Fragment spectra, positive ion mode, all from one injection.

{"title": "F1", "precursorMz": 174.1278, "precursorCharge": "1+", "peakList": [[67.919, 21], [70.956, 20], [73.047, 22], [75.027, 72], [75.044, 48], [88.022, 103], [93.037, 120], [93.054, 48], [118.065, 55, "C8H8N+ (loss of C4H8)"], [132.081, 243, "C9H10N+ (loss of C3H6)"], [144.081, 22, "C10H10N+ (loss of C2H6)"], [145.088, 36, "C10H11N+•"], [158.096, 65, "C11H12N+ (loss of CH4)"], [159.104, 119, "C11H13N+•"], [174.128, 999, "precursor"]]}
Result: [M+H]+ of C12H15N; best candidate, uncertain: 2,2,4-Trimethyl-1,2-dihydroquinoline, CC1=CC(C)(C)Nc2ccccc21. RT 17.6 min.
Candidates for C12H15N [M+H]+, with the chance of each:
  2,2,4-Trimethyl-1,2-dihydroquinoline, CC1=CC(C)(C)Nc2ccccc21: 0.69
  not listed: 0.31

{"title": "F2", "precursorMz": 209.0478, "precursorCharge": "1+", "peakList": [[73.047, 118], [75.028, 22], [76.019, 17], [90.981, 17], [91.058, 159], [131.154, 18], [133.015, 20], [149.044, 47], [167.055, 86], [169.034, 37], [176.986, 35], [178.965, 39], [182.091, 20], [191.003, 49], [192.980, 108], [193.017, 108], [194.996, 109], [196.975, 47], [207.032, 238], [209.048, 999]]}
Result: Likely siloxane background ion. RT 17.6 min.

{"title": "F3", "precursorMz": 235.1692, "precursorCharge": "1+", "peakList": [[57.071, 409, "C4H9+ (loss of C11H14O2)"], [80.077, 50], [96.861, 51], [119.086, 61, "C9H11+ (loss of C6H12O2)"], [137.134, 63, "C10H17+ (loss of C5H6O2)"], [179.106, 303, "C11H15O2+ (loss of C4H8)"], [197.146, 55], [203.979, 51], [211.063, 62], [212.027, 154], [224.166, 55], [224.222, 63], [225.043, 68], [228.022, 212], [235.169, 999, "precursor"]]}
Result: Likely formula C15H22O2 ([M+H]+, ion C15H23O2+). RT 17.8 min.
Candidates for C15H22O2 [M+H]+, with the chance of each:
  3,5-Ditert-butyl-4-hydroxybenzaldehyde, CC(C)(C)c1cc(C=O)cc(C(C)(C)C)c1O: 0.23
  3,5-Di-tert-butylsalicylaldehyde, CC(C)(C)c1cc(C=O)c(O)c(C(C)(C)C)c1: 0.13
  not listed: 0.64

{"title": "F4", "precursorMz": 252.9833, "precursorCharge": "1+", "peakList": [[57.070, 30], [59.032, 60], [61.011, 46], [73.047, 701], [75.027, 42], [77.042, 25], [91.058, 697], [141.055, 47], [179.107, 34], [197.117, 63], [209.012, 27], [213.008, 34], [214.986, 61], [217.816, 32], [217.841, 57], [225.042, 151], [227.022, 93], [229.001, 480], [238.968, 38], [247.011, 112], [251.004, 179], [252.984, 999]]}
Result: Likely metal adduct ion. RT 17.7 min.

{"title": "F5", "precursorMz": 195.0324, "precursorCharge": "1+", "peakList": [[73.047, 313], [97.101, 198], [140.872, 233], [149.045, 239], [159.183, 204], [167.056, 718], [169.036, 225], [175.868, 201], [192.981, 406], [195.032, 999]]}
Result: Likely siloxane background ion. RT 17.6 min.

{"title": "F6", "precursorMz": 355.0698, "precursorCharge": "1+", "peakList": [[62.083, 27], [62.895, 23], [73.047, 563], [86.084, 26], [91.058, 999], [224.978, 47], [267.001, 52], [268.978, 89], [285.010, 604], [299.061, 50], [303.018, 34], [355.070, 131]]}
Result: Likely siloxane background ion. RT 17.7 min.

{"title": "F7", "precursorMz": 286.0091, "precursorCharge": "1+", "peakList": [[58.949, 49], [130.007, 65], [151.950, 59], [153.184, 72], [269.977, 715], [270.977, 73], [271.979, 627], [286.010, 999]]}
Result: Likely inorganic or metal-containing ion. This scan alone may not settle the call. RT 17.8 min.

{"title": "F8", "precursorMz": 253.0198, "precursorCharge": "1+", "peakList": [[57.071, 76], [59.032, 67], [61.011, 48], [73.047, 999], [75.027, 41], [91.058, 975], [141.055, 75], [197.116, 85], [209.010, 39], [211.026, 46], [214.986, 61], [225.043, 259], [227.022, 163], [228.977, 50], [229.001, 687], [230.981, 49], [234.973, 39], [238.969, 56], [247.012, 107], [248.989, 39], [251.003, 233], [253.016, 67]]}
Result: Reads as iron adduct ion (FeC7H17O4S+). RT 17.8 min.

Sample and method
Organism: Tolypothrix tenuis SAG 94.79
Instrument: Q Exactive HF
Study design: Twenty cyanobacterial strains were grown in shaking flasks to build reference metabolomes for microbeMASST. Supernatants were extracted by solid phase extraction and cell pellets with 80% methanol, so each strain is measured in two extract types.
Sample: setting: shaking flask culture; extract: solid phase extraction; material: culture supernatant
Title: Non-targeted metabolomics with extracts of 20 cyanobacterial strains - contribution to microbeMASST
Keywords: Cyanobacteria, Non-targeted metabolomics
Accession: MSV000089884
